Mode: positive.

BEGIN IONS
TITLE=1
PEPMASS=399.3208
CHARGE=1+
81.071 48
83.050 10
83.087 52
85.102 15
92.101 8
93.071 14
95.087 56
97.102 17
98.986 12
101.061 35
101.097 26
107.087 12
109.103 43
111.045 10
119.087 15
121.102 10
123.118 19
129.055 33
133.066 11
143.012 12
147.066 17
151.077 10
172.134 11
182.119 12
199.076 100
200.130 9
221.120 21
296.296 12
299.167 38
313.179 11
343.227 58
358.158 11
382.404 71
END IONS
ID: Best ion formula, uncertain: C22H43N2O4+. This ion alone may not settle the call. Observed at 332 s.

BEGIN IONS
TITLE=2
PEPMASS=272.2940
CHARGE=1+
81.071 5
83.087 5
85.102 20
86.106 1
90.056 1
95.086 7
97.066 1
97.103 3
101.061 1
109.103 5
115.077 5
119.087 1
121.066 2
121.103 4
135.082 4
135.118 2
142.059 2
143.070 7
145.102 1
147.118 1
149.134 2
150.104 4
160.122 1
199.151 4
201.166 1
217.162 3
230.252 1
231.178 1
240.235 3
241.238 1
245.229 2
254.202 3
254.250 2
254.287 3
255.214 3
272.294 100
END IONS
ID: Best ion formula, uncertain: C17H38NO+. Observed at 332 s.

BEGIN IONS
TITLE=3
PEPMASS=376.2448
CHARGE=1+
85.103 2
89.060 5
133.088 2
136.113 2
143.086 4 C11H11+
144.091 1
155.108 1 C9H15O2+
164.109 1
182.119 1
189.094 1
195.123 3
200.130 1
204.099 2 C10H15NNaO2+
264.120 6 C12H19NNaO4+
265.127 1
316.224 6 C18H31NNaO2+ (loss of C2H4O2)
317.230 1
331.266 1
335.167 3
376.245 100 precursor
END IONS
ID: Ion C20H35NNaO4+, likely [M+Na]+ of C20H35NO4; structure open. Observed at 333 s.

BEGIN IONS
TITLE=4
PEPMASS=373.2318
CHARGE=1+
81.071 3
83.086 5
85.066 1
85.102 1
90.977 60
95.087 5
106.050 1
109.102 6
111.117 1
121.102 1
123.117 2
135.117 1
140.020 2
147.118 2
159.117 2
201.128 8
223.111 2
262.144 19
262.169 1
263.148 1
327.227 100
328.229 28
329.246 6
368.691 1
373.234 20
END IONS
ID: Losses from the precursor: CH2O2 to 327.227. By mass alone: 109.102 C8H13+. Observed at 341 s.

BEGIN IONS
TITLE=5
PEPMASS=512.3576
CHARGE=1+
81.035 7
84.045 12 C4H6NO+
85.077 5
89.060 9
99.046 42
109.029 16 C6H5O2+
127.039 65 C6H7O3+
133.088 6
144.065 19 C6H10NO3+
145.050 22 C6H9O4+
182.081 33 C9H12NO3+
183.104 8
200.093 6
200.128 98 C10H18NO3+
201.134 10
210.076 19 C10H12NO4+
228.090 18
238.143 100 C13H20NO3+
239.146 20
256.195 7
266.138 38 C14H20NO4+
267.146 7
284.149 32 C14H22NO5+
285.157 6
294.206 20 C17H28NO3+
295.215 6
322.201 13 C18H28NO4+
326.160 20 C16H24NO6+
340.212 26 C18H30NO5+
341.222 7
382.222 47 C20H32NO6+
383.225 17
396.275 12 C22H38NO5+
438.284 49 C24H40NO6+ (loss of C4H10O)
439.287 17
452.341 3
END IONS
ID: Best ion formula, uncertain: C28H50NO7+. Observed at 342 s.

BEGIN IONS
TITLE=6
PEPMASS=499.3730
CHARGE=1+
89.060 4
107.050 5 C7H7O+
121.065 2
121.101 3
124.112 3
133.086 2
145.101 3
147.117 3
162.127 5 C11H16N+
163.111 12 C11H15O+
164.115 2
165.088 3
180.138 3
181.122 8
190.122 25 C12H16NO+
191.106 3
191.126 3
198.076 3
208.133 19 C12H18NO2+
209.117 5 C12H17O3+
209.136 3
216.087 4 C9H14NO5+
218.117 8 C13H16NO2+
219.121 2
236.128 78 C13H18NO3+
237.131 12
254.138 100 C13H20NO4+
255.142 18
256.143 2
310.201 20 C17H28NO4+
311.204 6
328.212 3
335.218 5 C15H31N2O6+
366.263 3
440.337 4 C25H46NO5+ (loss of C2H5NO)
447.346 2
END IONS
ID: Best ion formula, uncertain: C27H51N2O6+. Observed at 345 s.

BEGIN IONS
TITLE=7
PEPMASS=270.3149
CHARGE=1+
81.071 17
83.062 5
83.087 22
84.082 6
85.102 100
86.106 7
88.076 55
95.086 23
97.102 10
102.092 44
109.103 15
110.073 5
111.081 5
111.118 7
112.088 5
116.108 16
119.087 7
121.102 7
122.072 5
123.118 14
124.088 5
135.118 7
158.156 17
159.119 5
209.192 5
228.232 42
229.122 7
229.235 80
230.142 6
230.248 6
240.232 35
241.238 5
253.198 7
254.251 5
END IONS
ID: By mass alone: 85.102 C6H13+. Observed at 348 s.

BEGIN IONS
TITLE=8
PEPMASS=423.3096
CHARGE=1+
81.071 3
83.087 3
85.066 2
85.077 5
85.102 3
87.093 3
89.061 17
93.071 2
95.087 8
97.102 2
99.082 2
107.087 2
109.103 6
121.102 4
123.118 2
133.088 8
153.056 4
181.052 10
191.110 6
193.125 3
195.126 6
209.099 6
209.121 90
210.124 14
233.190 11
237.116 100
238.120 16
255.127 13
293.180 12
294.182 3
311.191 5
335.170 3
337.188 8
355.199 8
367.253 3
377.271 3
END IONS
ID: Best ion formula, uncertain: C25H43O5+. This ion alone may not settle the call. Some main peaks are unassigned, so the spectrum may be mixed. Observed at 349 s.

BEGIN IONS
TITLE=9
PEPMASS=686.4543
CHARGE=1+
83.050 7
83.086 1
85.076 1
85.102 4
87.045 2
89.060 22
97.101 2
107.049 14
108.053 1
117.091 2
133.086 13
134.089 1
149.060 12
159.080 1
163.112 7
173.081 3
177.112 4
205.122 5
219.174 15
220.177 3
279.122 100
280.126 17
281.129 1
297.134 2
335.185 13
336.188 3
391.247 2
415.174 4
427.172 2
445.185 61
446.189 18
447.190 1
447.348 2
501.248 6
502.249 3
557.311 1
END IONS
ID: By mass alone: 89.060 C4H9O2+, 83.050 C5H7O+. Often a marker: 89.060 (polyethylene glycol unit); isomers are possible. Observed at 350 s.

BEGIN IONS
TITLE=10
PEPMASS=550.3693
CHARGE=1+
81.071 3
85.077 7
95.087 3
109.103 3
110.072 3
133.103 3
157.087 8 C8H13O3+
175.115 3
189.130 13
192.068 9
216.142 11
217.122 19 C14H17O2+
230.156 3
233.192 4
234.152 4
235.136 10
258.148 23 C16H20NO2+
262.146 4
276.159 49 C16H22NO3+
277.166 9 C13H25O6+
304.154 36 C17H22NO4+
305.163 9
308.154 3
322.164 52 C17H24NO5+
323.173 9
332.228 11
333.229 3
360.222 8
378.183 4
378.227 100 C21H32NO5+
379.229 28
434.298 9
447.351 4
490.352 25 C29H48NO5+ (loss of C2H4O2)
491.356 14
550.372 28 precursor
END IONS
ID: Best ion formula, uncertain: C31H52NO7+. Observed at 351 s.

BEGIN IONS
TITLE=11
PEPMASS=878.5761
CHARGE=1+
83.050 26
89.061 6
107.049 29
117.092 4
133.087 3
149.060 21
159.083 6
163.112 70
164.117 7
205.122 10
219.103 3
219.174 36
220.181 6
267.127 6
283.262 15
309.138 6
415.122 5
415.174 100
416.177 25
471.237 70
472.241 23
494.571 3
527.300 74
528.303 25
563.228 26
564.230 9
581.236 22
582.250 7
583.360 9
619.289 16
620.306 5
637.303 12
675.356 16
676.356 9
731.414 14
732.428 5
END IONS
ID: By mass alone: 107.049 C7H7O+, 83.050 C5H7O+. Observed at 352 s.

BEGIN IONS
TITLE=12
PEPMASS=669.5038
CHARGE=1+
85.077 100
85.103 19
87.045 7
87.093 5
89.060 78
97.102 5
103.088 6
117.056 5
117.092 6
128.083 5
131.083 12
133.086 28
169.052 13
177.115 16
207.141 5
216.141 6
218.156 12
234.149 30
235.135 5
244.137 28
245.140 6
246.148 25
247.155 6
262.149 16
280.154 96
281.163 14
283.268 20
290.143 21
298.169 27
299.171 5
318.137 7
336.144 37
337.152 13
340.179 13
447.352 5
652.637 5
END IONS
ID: By mass alone: 117.092 C6H13O2+, 103.088 C4H11N2O+, 89.060 C4H9O2+, 85.077 C4H9N2+. Often a marker: 89.060 (polyethylene glycol unit); isomers are possible. Observed at 357 s.

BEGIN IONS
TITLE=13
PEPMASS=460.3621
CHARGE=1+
81.071 3
95.087 2
97.103 1
101.061 2
110.073 1
110.106 2
112.088 2
113.060 9 C6H9O2+
119.087 5 C9H11+
121.102 2
139.040 4
140.044 2
141.054 100 C7H9O3+
142.060 6
159.065 28 C7H11O4+
160.070 1
227.202 1
271.195 13
272.195 2
334.767 2
357.213 2
447.354 2
END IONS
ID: Best ion formula, uncertain: C25H50NO6+. Observed at 358 s.

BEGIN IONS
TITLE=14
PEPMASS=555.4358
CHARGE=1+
85.029 1
107.049 4
121.065 2
121.101 1
124.112 3
145.101 1
147.116 1
162.128 4
163.112 9 C11H15O+
164.115 1
180.138 3
181.122 8 C11H17O2+
190.122 17 C12H16NO+
191.106 2
191.125 3
208.133 17 C12H18NO2+
209.117 2
209.136 3
218.117 7 C13H16NO2+
219.121 1
236.128 47 C13H18NO3+
237.131 8
254.138 100 C13H20NO4+
255.142 17
256.143 1
366.263 3
391.282 1
447.347 2
END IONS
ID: Best ion formula, uncertain: C31H59N2O6+. Observed at 358 s.

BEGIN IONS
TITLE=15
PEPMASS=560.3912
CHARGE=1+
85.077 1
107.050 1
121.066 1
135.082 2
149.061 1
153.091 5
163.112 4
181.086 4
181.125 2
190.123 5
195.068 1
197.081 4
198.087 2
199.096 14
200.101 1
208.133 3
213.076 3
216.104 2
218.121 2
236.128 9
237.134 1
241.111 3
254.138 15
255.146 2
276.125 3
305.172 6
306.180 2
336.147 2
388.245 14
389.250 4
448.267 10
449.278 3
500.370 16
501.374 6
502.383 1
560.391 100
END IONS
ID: By mass alone: 107.050 C7H7O+, 85.077 C4H9N2+. Observed at 359 s.

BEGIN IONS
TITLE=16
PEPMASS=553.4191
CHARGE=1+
107.049 4
121.065 1
121.101 2
124.112 2
145.101 2
147.117 2
162.127 4 C11H16N+
163.112 9 C11H15O+
180.138 2
181.122 5 C11H17O2+
190.122 18 C12H16NO+
191.106 2
206.118 3
208.133 13 C12H18NO2+
209.117 3
216.102 2
218.117 6 C13H16NO2+
234.112 10 C13H16NO3+
235.116 1
236.128 58 C13H18NO3+
252.123 13 C13H18NO4+
253.126 2
254.138 100 C13H20NO4+
366.263 6 C21H36NO4+
391.281 1
447.346 2
END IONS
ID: Best ion formula, uncertain: C31H57N2O6+. Observed at 359 s.

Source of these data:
Acquired on: Orbitrap (Q-Exactive)
Study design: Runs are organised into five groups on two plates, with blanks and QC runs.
This injection: run type: blank
